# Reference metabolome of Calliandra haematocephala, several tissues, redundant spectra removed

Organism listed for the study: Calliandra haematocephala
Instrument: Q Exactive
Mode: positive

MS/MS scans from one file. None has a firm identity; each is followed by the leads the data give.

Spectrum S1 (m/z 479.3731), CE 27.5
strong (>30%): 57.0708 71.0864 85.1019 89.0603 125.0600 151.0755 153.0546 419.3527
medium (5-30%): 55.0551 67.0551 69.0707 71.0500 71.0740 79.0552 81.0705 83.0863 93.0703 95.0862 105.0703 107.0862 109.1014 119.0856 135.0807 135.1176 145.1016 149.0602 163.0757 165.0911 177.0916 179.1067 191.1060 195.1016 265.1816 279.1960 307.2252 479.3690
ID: Losses from the precursor: C2H4O2 to 419.3527. Main product ions: 153.0546 C8H9O3+, 71.0864 C5H11+. Tentative composition C29H51O5+. Estimated probability 0.78.

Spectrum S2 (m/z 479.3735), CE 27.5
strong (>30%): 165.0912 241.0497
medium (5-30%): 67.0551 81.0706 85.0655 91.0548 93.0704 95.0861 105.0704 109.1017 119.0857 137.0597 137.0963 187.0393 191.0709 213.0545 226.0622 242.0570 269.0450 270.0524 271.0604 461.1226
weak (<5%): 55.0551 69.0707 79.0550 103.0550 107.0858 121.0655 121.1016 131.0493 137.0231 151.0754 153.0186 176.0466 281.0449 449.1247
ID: Fragments: 165.0912 C10H13O2+, 137.0963 C9H13O+, 85.0655 C5H9O+, 81.0706 C6H9+. Tentative composition C29H51O5+. Estimated probability 0.81.
Ranked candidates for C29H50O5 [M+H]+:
  Cc1c(C)c2c(c(C)c1O)CCC(C)(CCCC(CO)CCCC(CO)CCCC(C)CO)O2 (10%)
  Cc1c(C)c2c(c(C)c1O)CCC(C)(CCCC(C)CCCC(C)(O)CCC(O)C(C)(C)O)O2 (9%)
  CCC(O)C(O)CCC(C)(O)CCCC(C)CCCC1(C)CCc2c(C)c(O)c(C)c(C)c2O1 (4%)
  none of these (77%)

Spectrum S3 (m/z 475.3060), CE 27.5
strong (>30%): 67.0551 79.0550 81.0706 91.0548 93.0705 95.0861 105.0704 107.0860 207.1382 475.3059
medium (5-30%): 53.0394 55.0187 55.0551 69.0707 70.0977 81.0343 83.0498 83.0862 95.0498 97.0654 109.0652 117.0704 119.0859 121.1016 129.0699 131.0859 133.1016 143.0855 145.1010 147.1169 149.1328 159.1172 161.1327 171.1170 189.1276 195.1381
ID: Assigned ions: 105.0704 C8H9+, 93.0705 C7H9+, 91.0548 C7H7+, 81.0706 C6H9+, 79.0550 C6H7+, 67.0551 C5H7+. Tentative composition C28H43O6+. Estimated probability 0.59.
